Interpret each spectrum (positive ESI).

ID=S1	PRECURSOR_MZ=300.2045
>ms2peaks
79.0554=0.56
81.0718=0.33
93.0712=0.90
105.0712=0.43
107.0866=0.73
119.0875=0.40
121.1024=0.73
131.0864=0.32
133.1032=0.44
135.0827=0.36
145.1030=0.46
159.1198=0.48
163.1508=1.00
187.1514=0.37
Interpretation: Fragments with one fitting formula: 121.1024 C9H13+, 107.0866 C8H11+, 93.0712 C7H9+, 81.0718 C6H9+, 79.0554 C6H7+. Formula: undetermined. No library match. Eluted at 5.1 min.

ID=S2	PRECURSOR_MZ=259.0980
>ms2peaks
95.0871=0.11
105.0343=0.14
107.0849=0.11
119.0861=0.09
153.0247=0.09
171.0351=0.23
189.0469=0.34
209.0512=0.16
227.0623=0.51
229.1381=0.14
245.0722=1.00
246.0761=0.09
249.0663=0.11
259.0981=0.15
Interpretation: Probably not a sample metabolite as such: iron adduct ion, FeC9H24O3Na+. (p = 0.88). Eluted at 4.8 min.

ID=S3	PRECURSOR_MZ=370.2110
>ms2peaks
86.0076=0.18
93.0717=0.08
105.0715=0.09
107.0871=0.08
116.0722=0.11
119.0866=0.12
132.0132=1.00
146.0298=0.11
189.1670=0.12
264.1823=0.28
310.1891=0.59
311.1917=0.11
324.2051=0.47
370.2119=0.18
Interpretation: Losses from the precursor: CH2O2 to 324.2051, C2H4O2 to 310.1891. Fragments with one fitting formula: 116.0722 C5H10NO2+, 107.0871 C8H11+, 93.0717 C7H9+. Formula: undetermined. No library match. Eluted at 5.1 min.

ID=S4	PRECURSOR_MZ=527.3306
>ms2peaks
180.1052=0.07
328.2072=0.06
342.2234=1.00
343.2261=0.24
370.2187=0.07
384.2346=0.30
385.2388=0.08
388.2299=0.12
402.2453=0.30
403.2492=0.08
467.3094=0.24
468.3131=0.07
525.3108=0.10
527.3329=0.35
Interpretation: Losses from the precursor: C2H4O2 to 467.3094. Candidate ion formulas, none certain: C31H47N2O3S+ (96% of fragment height). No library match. Eluted at 5.0 min.

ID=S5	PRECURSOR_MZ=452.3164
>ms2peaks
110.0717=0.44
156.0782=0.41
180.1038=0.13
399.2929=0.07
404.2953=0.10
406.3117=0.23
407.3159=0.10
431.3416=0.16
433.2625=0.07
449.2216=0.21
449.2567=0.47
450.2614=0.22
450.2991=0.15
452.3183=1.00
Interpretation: Likely formula C24H41N3O5 ([M+H]+, ion C24H42N3O5+). This scan alone may not settle the call. (p = 0.74). Eluted at 4.4 min.
Assigned peaks: 110.0717 C5H8N3+; 180.1038 C10H14NO2+; 404.2953 C23H38N3O3+; 406.3117 C23H40N3O3+

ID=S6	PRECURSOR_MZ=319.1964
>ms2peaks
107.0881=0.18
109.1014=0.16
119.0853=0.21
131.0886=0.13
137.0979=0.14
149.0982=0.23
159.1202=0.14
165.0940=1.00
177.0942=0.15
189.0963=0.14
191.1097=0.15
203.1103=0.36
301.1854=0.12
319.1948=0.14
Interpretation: Losses from the precursor: H2O to 301.1854. Candidate ion formulas, none certain: C16H31O4S+ (91% of fragment height). The first would be C16H30O4S as [M+H]+. Under C16H31O4S+: assigned ions: 301.1854 C16H29O3S+, 203.1103 C10H19O2S+, 191.1097 C9H19O2S+, 189.0963 C9H17O2S+, 177.0942 C8H17O2S+, 165.0940 C7H17O2S+, 159.1202 C9H19S+, 137.0979 C9H13O+, 131.0886 C7H15S+, 119.0853 C9H11+, 109.1014 C8H13+. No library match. Eluted at 5.2 min.

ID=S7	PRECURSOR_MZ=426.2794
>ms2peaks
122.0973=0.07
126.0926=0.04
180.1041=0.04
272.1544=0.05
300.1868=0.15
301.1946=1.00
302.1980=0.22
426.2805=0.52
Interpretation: Ion formula probably C25H36N3O3+. (p = 0.69). Eluted at 4.4 min.
Assigned peaks: 122.0973 C8H12N+; 126.0926 C7H12NO+; 180.1041 C10H14NO2+; 426.2805 C25H36N3O3+ precursor

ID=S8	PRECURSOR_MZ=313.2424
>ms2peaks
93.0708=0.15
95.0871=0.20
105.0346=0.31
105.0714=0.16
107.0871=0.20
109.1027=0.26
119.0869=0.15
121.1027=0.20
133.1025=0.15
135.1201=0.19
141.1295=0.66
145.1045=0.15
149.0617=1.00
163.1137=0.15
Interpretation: Fragments with one fitting formula: 141.1295 C9H17O+, 121.1027 C9H13+, 109.1027 C8H13+, 107.0871 C8H11+, 95.0871 C7H11+, 93.0708 C7H9+. Formula: undetermined. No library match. Eluted at 5.1 min.

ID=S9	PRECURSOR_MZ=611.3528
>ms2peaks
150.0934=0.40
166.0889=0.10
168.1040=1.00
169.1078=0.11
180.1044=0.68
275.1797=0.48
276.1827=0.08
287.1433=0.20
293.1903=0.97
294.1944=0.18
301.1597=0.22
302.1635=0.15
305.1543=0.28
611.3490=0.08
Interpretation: Likely formula C33H46N4O7 ([M+H]+, ion C33H47N4O7+). Class: Tetrapyrroles and derivatives. (p = 0.82). Eluted at 4.8 min.
Assigned peaks: 150.0934 C9H12NO+; 168.1040 C9H14NO2+; 180.1044 C10H14NO2+; 275.1797 C21H23+; 287.1433 C21H19O+; 293.1903 C21H25O+; 301.1597 C22H21O+; 305.1543 C21H21O2+; 611.3490 C33H47N4O7+ precursor

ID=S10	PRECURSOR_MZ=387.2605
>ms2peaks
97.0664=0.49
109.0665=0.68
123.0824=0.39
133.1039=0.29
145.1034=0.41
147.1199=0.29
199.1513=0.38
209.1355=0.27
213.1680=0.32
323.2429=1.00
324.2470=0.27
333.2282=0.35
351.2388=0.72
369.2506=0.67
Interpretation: Losses from the precursor: H2O to 369.2506, 2 H2O to 351.2388, 3 H2O to 333.2282, CH2O2 + H2O to 323.2429. Fragments with one fitting formula: 123.0824 C8H11O+. Formula: undetermined. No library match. Eluted at 5.2 min.

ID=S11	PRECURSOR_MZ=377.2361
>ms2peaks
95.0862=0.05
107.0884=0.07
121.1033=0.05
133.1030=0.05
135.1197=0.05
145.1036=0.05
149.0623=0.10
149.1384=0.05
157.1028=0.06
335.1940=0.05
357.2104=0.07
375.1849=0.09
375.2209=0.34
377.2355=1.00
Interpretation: Fragments with one fitting formula: 149.1384 C5H17N4O+, 121.1033 C9H13+. Formula: undetermined. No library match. Eluted at 5.0 min.

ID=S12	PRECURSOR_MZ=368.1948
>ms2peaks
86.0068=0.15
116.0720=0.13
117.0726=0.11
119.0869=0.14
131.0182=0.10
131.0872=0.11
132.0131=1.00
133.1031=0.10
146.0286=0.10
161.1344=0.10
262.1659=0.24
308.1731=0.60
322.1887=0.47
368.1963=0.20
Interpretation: Losses from the precursor: CH2O2 to 322.1887, C2H4O2 to 308.1731. Fragments with one fitting formula: 116.0720 C5H10NO2+. Formula: undetermined. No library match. Eluted at 4.8 min.

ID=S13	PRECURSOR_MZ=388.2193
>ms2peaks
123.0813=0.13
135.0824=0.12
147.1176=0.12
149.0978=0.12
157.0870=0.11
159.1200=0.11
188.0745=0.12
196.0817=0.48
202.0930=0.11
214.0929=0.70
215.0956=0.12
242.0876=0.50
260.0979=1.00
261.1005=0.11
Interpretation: Formula: undetermined. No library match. Eluted at 4.4 min.

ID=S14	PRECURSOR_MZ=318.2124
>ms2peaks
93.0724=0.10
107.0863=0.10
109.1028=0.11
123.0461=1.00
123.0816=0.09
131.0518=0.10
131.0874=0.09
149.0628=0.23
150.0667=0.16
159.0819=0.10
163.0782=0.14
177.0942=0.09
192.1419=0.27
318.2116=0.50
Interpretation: Fragments with one fitting formula: 109.1028 C8H13+, 107.0863 C8H11+. Candidate ion formulas, none certain: C16H32NO3S+ (92% of fragment height). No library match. Eluted at 5.2 min.

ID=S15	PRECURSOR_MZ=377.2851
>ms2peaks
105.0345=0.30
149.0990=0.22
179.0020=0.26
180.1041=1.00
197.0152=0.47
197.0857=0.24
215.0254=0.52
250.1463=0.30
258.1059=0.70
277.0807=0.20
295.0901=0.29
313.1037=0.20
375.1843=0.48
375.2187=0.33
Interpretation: Ion formula probably C22H37N2O3+. This scan alone may not settle the call. Eluted at 4.6 min.

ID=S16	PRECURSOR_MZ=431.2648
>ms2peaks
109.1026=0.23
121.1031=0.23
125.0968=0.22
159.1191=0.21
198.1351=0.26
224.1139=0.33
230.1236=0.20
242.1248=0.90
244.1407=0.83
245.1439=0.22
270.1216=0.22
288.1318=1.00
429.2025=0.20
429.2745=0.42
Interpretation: Fragments with one fitting formula: 121.1031 C9H13+, 109.1026 C8H13+. Formula: undetermined. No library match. Eluted at 5.0 min.

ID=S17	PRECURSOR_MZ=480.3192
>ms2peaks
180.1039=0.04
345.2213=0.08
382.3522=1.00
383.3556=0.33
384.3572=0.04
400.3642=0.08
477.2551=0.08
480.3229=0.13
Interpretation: Likely formula C27H45NO4S ([M+H]+, ion C27H46NO4S+). (p = 0.75). Eluted at 4.5 min.
Assigned peaks: 345.2213 C22H33OS+; 382.3522 C27H44N+

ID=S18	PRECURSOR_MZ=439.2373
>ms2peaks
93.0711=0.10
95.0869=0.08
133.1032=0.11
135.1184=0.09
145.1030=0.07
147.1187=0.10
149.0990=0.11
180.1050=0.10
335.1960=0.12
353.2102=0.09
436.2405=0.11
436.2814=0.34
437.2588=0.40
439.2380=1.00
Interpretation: Fragments with one fitting formula: 135.1184 C10H15+, 95.0869 C7H11+, 93.0711 C7H9+. Formula: undetermined. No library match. Eluted at 5.0 min.

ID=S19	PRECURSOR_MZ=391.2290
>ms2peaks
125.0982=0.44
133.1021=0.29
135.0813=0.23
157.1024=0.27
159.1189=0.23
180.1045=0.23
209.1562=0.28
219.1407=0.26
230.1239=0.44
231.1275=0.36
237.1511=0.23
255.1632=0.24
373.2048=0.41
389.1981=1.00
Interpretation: Ion formula probably C19H35O8+. This scan alone may not settle the call. (p = 0.76). Eluted at 4.4 min.
Assigned peaks: 125.0982 C8H13O+; 133.1021 C10H13+; 135.0813 C9H11O+; 157.1024 C12H13+; 159.1189 C12H15+; 209.1562 C13H21O2+

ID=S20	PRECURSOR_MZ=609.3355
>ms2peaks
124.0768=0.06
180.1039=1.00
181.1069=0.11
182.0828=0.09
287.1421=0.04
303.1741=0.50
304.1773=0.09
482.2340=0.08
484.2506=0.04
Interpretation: Likely formula C33H44N4O7 ([M+H]+, ion C33H45N4O7+). This scan alone may not settle the call. (p = 0.81). Eluted at 4.4 min.
Assigned peaks: 124.0768 C7H10NO+; 180.1039 C10H14NO2+; 182.0828 C9H12NO3+
Ranked candidates for C33H44N4O7 [M+H]+: CCC1=C(C)C(Cc2[nH]c(Cc3[nH]c(CC4NC(=O)C(C)=C4CCO)c(C)c3CCC(=O)O)c(CCC(=O)O)c2C)NC1=O: 25%; CC=C1C(=O)NC(Cc2[nH]c(Cc3[nH]c(=CC4NC(=O)C(C)C4CC)c(=CO)c3CCC(=O)O)c(CCC(=O)O)c2C)C1C: 3%; CCC1C(=O)NC(Cc2[nH]c(Cc3[nH]c(C=C4NC(=O)C(C)C4CC)c(C)c3CCC(=O)O)c(CCC(=O)O)c2C)C1=CO: 3%; something else: 69%

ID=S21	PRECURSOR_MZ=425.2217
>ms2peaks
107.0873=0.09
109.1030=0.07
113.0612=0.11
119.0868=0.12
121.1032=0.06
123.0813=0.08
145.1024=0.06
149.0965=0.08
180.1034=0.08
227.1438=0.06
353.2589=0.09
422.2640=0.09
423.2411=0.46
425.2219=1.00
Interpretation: Fragments with one fitting formula: 121.1032 C9H13+, 109.1030 C8H13+, 107.0873 C8H11+. Formula: undetermined. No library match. Eluted at 4.7 min.

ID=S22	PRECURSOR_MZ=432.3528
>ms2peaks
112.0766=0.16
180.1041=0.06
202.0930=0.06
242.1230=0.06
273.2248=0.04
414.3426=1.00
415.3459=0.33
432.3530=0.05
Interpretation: Losses from the precursor: H2O to 414.3426. Candidate ion formulas, none certain: C24H50NO3S+ (68% of fragment height). The first would be C24H49NO3S as [M+H]+. Under C24H50NO3S+: main product ions: 414.3426 C24H48NO2S+, 273.2248 C16H33OS+, 112.0766 C6H10NO+. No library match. Eluted at 4.5 min.

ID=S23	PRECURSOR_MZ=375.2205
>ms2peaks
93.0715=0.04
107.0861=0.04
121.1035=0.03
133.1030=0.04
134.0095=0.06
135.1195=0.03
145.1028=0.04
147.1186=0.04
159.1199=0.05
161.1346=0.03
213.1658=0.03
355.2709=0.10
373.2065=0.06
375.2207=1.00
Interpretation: Losses from the precursor: C6H10O5 to 213.1658. Fragments with one fitting formula: 93.0715 C7H9+. Formula: undetermined. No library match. Eluted at 5.2 min.

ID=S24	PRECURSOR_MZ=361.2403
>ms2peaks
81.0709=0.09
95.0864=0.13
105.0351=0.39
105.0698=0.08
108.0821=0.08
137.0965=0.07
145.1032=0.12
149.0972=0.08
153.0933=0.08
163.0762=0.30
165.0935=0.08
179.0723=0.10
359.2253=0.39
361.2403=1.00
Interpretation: Ion formula probably C22H33O4+. (p = 0.55). Eluted at 4.9 min.
Assigned peaks: 81.0709 C6H9+; 95.0864 C7H11+; 105.0351 C7H5O+; 105.0698 C8H9+; 137.0965 C9H13O+; 145.1032 C11H13+; 149.0972 C10H13O+; 163.0762 C10H11O2+; 179.0723 C10H11O3+; 361.2403 C22H33O4+ precursor

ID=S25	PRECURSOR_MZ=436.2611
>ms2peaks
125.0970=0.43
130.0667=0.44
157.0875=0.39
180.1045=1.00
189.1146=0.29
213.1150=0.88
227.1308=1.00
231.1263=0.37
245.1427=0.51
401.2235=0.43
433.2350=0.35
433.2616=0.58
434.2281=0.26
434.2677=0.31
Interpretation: Losses from the precursor: H2O + NH3 to 401.2235. Formula: undetermined. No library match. Eluted at 4.6 min.

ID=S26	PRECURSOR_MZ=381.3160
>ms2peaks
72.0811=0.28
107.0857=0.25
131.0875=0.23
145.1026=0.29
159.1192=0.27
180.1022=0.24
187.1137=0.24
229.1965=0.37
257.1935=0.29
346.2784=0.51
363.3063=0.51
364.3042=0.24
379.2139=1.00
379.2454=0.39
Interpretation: Ion formula probably C22H41N2O3+. This scan alone may not settle the call. (p = 0.60). Eluted at 4.4 min.
Assigned peaks: 72.0811 C4H10N+; 107.0857 C8H11+; 131.0875 C10H11+; 145.1026 C11H13+; 180.1022 C10H14NO2+; 187.1137 C13H15O+; 346.2784 C22H36NO2+

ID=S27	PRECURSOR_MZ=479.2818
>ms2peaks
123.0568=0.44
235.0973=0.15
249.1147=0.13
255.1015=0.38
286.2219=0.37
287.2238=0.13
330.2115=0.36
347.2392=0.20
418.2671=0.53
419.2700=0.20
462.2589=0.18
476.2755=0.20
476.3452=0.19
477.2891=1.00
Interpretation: Losses from the precursor: NH3 to 462.2589, C5H8O4 to 347.2392. Formula: undetermined. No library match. Eluted at 4.9 min.

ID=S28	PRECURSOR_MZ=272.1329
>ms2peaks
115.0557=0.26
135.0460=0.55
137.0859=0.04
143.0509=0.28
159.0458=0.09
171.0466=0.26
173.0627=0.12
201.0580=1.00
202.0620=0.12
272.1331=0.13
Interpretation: Candidate ion formulas, none certain: C13H22NO3S+ (74% of fragment height). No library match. Eluted at 5.0 min.

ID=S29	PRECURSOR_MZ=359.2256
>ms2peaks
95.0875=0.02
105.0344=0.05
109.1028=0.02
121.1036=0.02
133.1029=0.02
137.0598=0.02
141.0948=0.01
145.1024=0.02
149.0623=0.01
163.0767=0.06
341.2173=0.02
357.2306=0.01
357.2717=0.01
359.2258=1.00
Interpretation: Losses from the precursor: H2O to 341.2173. Fragments with one fitting formula: 109.1028 C8H13+, 95.0875 C7H11+. Formula: undetermined. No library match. Eluted at 5.1 min.

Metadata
Source: Homo sapiens
Instrument: impact
This injection: method: C18 reverse phase, positive ESI, Bruker Maxis Impact; extract: methanol-water (1:1); material: feces; clinical group: type 1 diabetes
Dataset: SEED Grants - - Fecal
